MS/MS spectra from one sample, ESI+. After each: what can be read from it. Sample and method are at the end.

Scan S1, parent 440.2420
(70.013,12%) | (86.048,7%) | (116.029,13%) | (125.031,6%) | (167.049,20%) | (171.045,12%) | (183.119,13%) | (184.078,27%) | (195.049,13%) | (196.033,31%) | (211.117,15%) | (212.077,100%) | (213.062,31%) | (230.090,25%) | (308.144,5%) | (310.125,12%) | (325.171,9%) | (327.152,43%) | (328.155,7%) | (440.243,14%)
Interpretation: Tentative formulas, best first: C18H38N3O7S+, score 0.22. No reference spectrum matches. It comes off at 136 s.

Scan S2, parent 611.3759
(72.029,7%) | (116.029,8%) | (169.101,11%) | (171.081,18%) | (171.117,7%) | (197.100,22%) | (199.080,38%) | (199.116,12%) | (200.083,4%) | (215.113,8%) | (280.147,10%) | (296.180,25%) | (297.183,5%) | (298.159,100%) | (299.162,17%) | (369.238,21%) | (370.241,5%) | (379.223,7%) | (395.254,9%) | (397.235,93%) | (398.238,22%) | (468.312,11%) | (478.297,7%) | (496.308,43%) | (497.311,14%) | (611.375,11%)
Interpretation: By mass alone: 171.117 C13H15+, 169.101 C13H13+. No confident formula. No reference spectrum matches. It comes off at 173 s.

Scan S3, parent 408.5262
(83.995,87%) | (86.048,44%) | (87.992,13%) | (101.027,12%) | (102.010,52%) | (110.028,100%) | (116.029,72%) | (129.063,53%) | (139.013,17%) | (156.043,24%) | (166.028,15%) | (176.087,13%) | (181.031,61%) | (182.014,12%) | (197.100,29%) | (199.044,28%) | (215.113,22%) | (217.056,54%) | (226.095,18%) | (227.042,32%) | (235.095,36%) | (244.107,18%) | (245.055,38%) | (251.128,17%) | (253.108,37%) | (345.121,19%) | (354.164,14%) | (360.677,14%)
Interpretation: By mass alone: 139.013 C5H3N2O3+. No confident formula. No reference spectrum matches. It comes off at 162 s.

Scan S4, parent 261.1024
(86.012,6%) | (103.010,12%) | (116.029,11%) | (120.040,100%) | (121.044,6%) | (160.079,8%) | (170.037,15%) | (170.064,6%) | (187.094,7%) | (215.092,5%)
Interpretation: Tentative formulas, best first: C9H17N4O3S+, score 0.25. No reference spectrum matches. It comes off at 152 s.

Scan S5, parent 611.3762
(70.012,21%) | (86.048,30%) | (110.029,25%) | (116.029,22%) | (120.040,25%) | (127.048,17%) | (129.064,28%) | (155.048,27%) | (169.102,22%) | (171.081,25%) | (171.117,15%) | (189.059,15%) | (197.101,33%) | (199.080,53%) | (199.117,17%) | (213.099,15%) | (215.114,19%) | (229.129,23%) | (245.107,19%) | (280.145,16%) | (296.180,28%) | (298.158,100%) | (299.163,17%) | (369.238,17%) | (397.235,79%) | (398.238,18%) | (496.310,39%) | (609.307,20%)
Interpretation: By mass alone: 171.117 C13H15+, 169.102 C13H13+. No confident formula. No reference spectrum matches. It comes off at 177 s.

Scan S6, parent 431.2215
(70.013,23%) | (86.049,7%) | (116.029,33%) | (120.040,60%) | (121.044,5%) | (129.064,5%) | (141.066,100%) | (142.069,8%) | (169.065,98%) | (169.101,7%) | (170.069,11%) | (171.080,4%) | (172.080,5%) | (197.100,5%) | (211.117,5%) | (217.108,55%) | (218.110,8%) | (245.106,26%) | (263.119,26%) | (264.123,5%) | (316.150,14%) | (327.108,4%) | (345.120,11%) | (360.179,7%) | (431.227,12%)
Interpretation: By mass alone: 169.101 C13H13+. No confident formula. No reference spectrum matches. It comes off at 167 s.

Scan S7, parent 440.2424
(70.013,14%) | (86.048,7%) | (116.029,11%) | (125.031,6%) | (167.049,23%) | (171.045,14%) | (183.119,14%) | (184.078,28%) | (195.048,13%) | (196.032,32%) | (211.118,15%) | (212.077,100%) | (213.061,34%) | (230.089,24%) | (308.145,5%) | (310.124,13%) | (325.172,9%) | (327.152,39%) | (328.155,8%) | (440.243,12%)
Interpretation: Tentative formulas, best first: C18H38N3O7S+, score 0.21. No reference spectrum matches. It comes off at 139 s.

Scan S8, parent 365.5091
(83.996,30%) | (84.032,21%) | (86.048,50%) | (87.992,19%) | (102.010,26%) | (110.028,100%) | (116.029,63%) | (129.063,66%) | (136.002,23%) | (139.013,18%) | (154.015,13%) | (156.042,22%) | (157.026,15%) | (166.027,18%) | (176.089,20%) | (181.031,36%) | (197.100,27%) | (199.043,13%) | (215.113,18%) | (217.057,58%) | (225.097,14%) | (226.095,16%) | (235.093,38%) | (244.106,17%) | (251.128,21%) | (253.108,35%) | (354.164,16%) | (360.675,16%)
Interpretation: By mass alone: 139.013 C5H3N2O3+. No confident formula. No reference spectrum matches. It comes off at 158 s.

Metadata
Species: Xenorhabdus hominickii
Mass spectrometer: impact HD
Run details: medium: DSMZ medium 1; extract: methanol; setting: growth temperature 30 C; strain: DSM 17903
Dataset: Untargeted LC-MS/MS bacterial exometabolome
Tags: Natural products
